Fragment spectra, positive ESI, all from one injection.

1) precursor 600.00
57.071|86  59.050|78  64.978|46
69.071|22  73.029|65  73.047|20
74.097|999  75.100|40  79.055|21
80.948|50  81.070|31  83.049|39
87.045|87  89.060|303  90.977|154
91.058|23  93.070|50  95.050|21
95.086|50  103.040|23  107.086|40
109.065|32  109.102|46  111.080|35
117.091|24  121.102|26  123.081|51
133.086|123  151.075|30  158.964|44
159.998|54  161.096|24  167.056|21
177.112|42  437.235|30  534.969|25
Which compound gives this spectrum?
Small ions: 133.086 C6H13O3+, 123.081 C8H11O+, 95.086 C7H11+, 93.070 C7H9+, 89.060 C4H9O2+, 87.045 C4H7O2+, 74.097 C4H12N+, 73.029 C3H5O2+, 57.071 C4H9+. Retention time: 8.7 min.

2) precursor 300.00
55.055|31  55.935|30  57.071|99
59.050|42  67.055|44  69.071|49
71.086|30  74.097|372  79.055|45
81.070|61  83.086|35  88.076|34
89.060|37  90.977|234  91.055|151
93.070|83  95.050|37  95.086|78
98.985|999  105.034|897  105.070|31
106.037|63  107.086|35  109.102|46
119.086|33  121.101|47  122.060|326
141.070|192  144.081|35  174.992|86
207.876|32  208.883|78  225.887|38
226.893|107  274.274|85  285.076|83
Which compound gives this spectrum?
Small ions: 95.086 C7H11+, 93.070 C7H9+, 91.055 C7H7+, 81.070 C6H9+, 74.097 C4H12N+. Retention time: 8.7 min.

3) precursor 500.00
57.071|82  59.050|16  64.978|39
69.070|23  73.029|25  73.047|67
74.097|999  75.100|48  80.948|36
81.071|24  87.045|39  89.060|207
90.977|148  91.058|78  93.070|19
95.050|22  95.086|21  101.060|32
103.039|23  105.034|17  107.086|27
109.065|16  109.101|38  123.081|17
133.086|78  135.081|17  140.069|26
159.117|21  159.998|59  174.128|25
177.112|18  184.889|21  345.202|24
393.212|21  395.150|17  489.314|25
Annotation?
Small ions: 133.086 C6H13O3+, 89.060 C4H9O2+, 74.097 C4H12N+. Retention time: 8.7 min.

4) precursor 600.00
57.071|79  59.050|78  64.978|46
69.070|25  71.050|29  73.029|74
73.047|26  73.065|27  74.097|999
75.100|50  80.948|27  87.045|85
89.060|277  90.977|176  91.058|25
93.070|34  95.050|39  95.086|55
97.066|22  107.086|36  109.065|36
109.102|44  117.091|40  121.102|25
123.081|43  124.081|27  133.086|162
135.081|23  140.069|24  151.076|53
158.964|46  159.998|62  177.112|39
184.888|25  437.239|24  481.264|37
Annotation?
Small ions: 151.076 C9H11O2+, 133.086 C6H13O3+, 95.086 C7H11+, 89.060 C4H9O2+, 87.045 C4H7O2+, 74.097 C4H12N+, 73.029 C3H5O2+, 59.050 C3H7O+. Retention time: 8.6 min.

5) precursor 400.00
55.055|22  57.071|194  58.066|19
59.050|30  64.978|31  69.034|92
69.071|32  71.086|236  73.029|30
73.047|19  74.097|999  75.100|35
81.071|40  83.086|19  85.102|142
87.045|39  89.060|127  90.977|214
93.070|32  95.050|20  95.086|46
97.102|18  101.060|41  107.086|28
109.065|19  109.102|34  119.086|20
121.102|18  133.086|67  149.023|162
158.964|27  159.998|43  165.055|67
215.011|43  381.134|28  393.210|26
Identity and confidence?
Small ions: 133.086 C6H13O3+, 89.060 C4H9O2+, 85.102 C6H13+, 74.097 C4H12N+, 71.086 C5H11+, 69.034 C4H5O+. Retention time: 8.6 min.

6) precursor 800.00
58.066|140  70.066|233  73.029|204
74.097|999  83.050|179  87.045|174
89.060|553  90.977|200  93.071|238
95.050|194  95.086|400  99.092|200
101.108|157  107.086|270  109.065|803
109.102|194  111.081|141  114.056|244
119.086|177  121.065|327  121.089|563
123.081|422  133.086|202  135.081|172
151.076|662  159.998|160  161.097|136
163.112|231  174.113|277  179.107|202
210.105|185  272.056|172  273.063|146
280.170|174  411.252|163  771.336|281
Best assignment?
Small ions: 163.112 C11H15O+, 151.076 C9H11O2+, 135.081 C9H11O+, 133.086 C6H13O3+, 123.081 C8H11O+, 121.065 C8H9O+, 119.086 C9H11+, 114.056 C5H8NO2+, 111.081 C7H11O+, 109.102 C8H13+, 109.065 C7H9O+, 107.086 C8H11+, 101.108 C5H13N2+, 99.092 C5H11N2+, 95.086 C7H11+, 95.050 C6H7O+, 93.071 C7H9+, 89.060 C4H9O2+, 87.045 C4H7O2+, 83.050 C5H7O+, 74.097 C4H12N+. Retention time: 8.7 min.

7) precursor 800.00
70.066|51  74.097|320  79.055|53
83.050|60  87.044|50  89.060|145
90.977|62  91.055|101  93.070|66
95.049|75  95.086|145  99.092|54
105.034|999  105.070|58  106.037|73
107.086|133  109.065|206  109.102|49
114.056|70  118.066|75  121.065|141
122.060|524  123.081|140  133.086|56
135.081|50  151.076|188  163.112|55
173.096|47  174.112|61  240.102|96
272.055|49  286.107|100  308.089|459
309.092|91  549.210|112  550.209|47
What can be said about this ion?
Small ions: 174.112 C8H16NO3+, 163.112 C11H15O+, 151.076 C9H11O2+, 135.081 C9H11O+, 133.086 C6H13O3+, 123.081 C8H11O+, 122.060 C7H8NO+, 121.065 C8H9O+, 118.066 C8H8N+, 114.056 C5H8NO2+, 109.065 C7H9O+, 107.086 C8H11+, 105.070 C8H9+, 99.092 C5H11N2+, 95.086 C7H11+, 95.049 C6H7O+, 93.070 C7H9+, 91.055 C7H7+, 89.060 C4H9O2+, 83.050 C5H7O+, 79.055 C6H7+, 74.097 C4H12N+, 70.066 C4H8N+. Retention time: 8.7 min.

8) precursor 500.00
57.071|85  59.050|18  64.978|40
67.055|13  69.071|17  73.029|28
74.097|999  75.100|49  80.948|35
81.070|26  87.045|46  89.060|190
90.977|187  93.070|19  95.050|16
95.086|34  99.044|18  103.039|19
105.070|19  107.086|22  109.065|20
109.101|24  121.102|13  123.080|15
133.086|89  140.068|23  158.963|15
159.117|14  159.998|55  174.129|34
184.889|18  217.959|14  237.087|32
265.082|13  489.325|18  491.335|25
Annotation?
Small ions: 133.086 C6H13O3+, 89.060 C4H9O2+, 74.097 C4H12N+. Retention time: 8.6 min.

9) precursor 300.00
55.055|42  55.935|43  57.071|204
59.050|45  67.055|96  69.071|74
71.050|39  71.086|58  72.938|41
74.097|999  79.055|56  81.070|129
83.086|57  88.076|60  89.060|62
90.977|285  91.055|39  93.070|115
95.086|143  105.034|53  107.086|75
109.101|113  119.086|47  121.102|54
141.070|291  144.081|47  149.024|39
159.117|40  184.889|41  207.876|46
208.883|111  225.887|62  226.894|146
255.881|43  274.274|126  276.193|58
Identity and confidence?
Small ions: 95.086 C7H11+, 93.070 C7H9+, 89.060 C4H9O2+, 88.076 C4H10NO+, 83.086 C6H11+, 81.070 C6H9+, 79.055 C6H7+, 74.097 C4H12N+, 71.086 C5H11+, 69.071 C5H9+, 67.055 C5H7+. Retention time: 8.7 min.

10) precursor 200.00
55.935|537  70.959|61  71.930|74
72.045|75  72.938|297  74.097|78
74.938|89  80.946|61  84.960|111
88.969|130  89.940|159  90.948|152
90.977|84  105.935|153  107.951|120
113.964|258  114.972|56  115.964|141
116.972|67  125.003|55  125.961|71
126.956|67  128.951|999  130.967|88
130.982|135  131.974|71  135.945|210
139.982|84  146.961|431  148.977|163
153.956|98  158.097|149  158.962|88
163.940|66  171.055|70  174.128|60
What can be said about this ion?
Reads as inorganic or metal-containing ion. Retention time: 8.7 min.

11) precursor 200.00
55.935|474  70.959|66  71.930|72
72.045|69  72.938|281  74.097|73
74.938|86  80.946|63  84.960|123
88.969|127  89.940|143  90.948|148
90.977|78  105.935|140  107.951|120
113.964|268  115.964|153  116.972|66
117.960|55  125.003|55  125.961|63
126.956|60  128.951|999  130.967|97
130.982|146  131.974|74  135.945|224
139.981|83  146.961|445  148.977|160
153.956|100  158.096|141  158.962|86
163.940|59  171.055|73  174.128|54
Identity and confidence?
Reads as inorganic or metal-containing ion. Retention time: 8.6 min.

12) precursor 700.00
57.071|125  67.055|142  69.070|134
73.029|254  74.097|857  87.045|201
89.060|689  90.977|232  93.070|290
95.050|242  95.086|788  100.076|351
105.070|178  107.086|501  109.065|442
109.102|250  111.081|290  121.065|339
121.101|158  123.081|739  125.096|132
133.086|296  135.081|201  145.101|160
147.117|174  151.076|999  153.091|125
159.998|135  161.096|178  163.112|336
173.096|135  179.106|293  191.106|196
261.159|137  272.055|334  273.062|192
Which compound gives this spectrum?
Small ions: 163.112 C11H15O+, 161.096 C11H13O+, 147.117 C11H15+, 145.101 C11H13+, 135.081 C9H11O+, 133.086 C6H13O3+, 125.096 C8H13O+, 123.081 C8H11O+, 121.101 C9H13+, 121.065 C8H9O+, 111.081 C7H11O+, 109.065 C7H9O+, 107.086 C8H11+, 105.070 C8H9+, 95.086 C7H11+, 95.050 C6H7O+, 93.070 C7H9+, 89.060 C4H9O2+, 87.045 C4H7O2+, 74.097 C4H12N+, 73.029 C3H5O2+, 69.070 C5H9+, 67.055 C5H7+. Retention time: 8.7 min.

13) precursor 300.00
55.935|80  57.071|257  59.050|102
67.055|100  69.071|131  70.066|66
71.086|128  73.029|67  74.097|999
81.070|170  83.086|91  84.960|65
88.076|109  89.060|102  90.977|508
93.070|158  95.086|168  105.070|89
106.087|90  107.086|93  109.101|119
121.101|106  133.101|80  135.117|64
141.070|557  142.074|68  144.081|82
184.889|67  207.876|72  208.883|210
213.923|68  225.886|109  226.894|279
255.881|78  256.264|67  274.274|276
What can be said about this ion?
Small ions: 95.086 C7H11+, 93.070 C7H9+, 89.060 C4H9O2+, 88.076 C4H10NO+, 83.086 C6H11+, 81.070 C6H9+, 74.097 C4H12N+, 69.071 C5H9+, 67.055 C5H7+. Retention time: 8.6 min.

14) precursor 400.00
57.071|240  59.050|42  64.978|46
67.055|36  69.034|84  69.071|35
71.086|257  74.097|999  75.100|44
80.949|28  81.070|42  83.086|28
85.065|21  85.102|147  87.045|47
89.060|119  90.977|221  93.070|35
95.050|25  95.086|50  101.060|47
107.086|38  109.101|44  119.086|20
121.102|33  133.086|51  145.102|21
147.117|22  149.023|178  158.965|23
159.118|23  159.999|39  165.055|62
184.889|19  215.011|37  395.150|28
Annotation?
Small ions: 133.086 C6H13O3+, 95.086 C7H11+, 89.060 C4H9O2+, 85.102 C6H13+, 74.097 C4H12N+, 71.086 C5H11+. Retention time: 8.7 min.

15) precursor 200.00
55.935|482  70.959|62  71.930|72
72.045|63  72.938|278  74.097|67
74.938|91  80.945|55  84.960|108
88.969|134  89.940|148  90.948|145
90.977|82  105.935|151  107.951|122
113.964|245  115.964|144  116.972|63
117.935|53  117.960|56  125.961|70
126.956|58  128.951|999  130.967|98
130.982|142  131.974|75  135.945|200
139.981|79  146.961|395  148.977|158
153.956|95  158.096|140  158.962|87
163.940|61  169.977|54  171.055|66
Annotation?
Reads as inorganic or metal-containing ion. Retention time: 8.7 min.

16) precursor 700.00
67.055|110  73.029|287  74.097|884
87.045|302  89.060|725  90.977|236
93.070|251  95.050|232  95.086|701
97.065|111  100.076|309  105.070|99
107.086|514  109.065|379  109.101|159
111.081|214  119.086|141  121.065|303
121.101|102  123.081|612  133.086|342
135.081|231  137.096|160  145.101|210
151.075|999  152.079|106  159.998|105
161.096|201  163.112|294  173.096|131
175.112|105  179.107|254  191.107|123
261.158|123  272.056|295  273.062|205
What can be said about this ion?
Small ions: 163.112 C11H15O+, 145.101 C11H13+, 137.096 C9H13O+, 135.081 C9H11O+, 133.086 C6H13O3+, 123.081 C8H11O+, 121.101 C9H13+, 121.065 C8H9O+, 119.086 C9H11+, 111.081 C7H11O+, 109.101 C8H13+, 109.065 C7H9O+, 107.086 C8H11+, 105.070 C8H9+, 100.076 C5H10NO+, 97.065 C6H9O+, 95.086 C7H11+, 95.050 C6H7O+, 93.070 C7H9+, 89.060 C4H9O2+, 87.045 C4H7O2+, 74.097 C4H12N+, 73.029 C3H5O2+, 67.055 C5H7+. Retention time: 8.7 min.

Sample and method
Mass spectrometer: Q Exactive HF
Preparation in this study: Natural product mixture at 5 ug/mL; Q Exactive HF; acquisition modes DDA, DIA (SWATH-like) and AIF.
Method: data-independent acquisition (DIA/SWATH), Q Exactive HF
Material: mixture of natural product standards
Dose: 5 ug/mL
Run type: standard
Dataset: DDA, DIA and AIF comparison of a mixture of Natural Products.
